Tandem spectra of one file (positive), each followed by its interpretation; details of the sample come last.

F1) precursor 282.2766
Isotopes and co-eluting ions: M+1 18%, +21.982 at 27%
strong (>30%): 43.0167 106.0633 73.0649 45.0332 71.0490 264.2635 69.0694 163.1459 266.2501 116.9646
Best ion formula, uncertain: C18H36NO+. A better scan would help confirm this. RT 27.4 min. Energy setting: 20.

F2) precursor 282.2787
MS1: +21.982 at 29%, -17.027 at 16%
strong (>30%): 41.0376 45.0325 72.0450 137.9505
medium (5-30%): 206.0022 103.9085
Best ion formula, uncertain: C18H36NO+. A better scan would help confirm this. RT 27.5 min. Energy setting: 20.
Assigned peaks: m/z 41.0376 C3H5+; m/z 45.0325 C2H5O+; m/z 72.0450 C3H6NO+

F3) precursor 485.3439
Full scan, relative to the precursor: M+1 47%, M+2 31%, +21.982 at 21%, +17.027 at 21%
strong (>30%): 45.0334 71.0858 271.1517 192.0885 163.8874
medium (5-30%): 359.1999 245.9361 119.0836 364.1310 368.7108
By mass alone: 71.0858 C5H11+, 45.0334 C2H5O+. RT 27.5 min. Energy setting: 20.

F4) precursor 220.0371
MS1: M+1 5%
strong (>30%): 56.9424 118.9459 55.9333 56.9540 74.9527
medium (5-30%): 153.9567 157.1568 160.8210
Reads as inorganic or metal-containing ion. RT 27.5 min. Energy setting: 20.

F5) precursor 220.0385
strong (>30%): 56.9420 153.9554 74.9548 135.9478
Reads as inorganic or metal-containing ion. RT 27.5 min. Energy setting: 20.

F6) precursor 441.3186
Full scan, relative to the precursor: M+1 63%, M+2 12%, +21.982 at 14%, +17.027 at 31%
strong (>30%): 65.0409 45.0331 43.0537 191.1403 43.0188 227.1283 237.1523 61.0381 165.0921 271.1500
By mass alone: 45.0331 C2H5O+, 43.0537 C3H7+. RT 27.5 min. Energy setting: 20.

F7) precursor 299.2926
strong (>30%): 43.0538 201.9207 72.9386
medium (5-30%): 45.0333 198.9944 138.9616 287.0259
Best ion formula, uncertain: C19H39O2+. The spectrum may be mixed. RT 27.4 min. Energy setting: 20.
Chance of each structure for C19H38O2 [M+H]+: FA 19:0, CCCCCCCCCCCCCCCCCCC(=O)O 26%; Methyl stearate, CCCCCCCCCCCCCCCCCC(=O)OC 5%; Isopropyl palmitate, CCCCCCCCCCCCCCCC(=O)OC(C)C 4%; other 65%
Assigned peaks: m/z 43.0538 C3H7+; m/z 45.0333 C2H5O+

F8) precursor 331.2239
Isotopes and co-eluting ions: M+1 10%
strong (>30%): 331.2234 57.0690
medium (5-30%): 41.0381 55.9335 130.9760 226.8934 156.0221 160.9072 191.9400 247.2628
By mass alone: 57.0690 C4H9+, 41.0381 C3H5+. RT 27.5 min. Energy setting: 20.

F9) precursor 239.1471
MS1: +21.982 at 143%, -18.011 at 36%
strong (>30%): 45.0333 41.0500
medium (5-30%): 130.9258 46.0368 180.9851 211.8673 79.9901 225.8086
Ion formula C10H23O6+; adduct and structure open. A better scan would help confirm this. Some main peaks are unassigned, so the spectrum may be mixed. RT 27.5 min. Energy setting: 20.

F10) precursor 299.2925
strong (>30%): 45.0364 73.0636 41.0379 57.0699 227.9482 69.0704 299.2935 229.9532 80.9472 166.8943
Best ion formula, uncertain: C19H39O2+. A better scan would help confirm this. The spectrum may be mixed. RT 27.4 min. Energy setting: 20.

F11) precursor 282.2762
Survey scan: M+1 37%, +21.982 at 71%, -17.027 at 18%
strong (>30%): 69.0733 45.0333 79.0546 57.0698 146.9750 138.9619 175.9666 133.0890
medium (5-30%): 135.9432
By mass alone: 57.0698 C4H9+, 45.0333 C2H5O+. RT 27.5 min. Energy setting: 20.

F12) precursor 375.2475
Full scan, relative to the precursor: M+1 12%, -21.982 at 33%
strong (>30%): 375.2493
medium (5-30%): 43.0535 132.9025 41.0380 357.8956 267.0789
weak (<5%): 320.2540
By mass alone: 43.0535 C3H7+, 41.0380 C3H5+. RT 27.5 min. Energy setting: 20.

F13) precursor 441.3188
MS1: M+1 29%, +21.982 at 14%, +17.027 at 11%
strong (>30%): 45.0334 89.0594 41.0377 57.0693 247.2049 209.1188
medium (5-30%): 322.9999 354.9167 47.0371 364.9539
Likely CCCCCCCCCc1ccc(OCCOCCOCCOCCOCCO)cc1 (C25H44O6, [M+H]+). RT 27.5 min. Energy setting: 20.
Chance of each structure for C25H44O6 [M+H]+: CCCCCCCCCc1ccc(OCCOCCOCCOCCOCCO)cc1 72%; other 28%
Assigned peaks: m/z 41.0377 C3H5+; m/z 45.0334 C2H5O+; m/z 57.0693 C4H9+ from *CCCC; m/z 247.2049 C17H27O+ from *CCOc1ccc(CCCCCCCCC)cc1

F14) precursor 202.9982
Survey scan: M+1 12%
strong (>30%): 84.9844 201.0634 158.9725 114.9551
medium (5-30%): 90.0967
Reads as inorganic or metal-containing ion. RT 27.5 min. Energy setting: 20.

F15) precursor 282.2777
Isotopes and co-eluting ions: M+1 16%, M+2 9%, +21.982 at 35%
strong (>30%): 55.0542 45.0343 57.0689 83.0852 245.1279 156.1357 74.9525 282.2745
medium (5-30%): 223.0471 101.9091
Best ion formula, uncertain: C18H36NO+. RT 27.4 min. Energy setting: 20.
Assigned peaks: m/z 45.0343 C2H5O+; m/z 55.0542 C4H7+; m/z 57.0689 C4H9+; m/z 83.0852 C6H11+

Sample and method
Organism: Homo sapiens
Acquired on: Bruker TIMS tof MS
Preparation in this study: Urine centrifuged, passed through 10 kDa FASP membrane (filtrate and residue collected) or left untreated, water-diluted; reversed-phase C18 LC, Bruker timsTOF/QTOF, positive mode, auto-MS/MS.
Material: urine
Extract: FASP residue (concentrate)
Run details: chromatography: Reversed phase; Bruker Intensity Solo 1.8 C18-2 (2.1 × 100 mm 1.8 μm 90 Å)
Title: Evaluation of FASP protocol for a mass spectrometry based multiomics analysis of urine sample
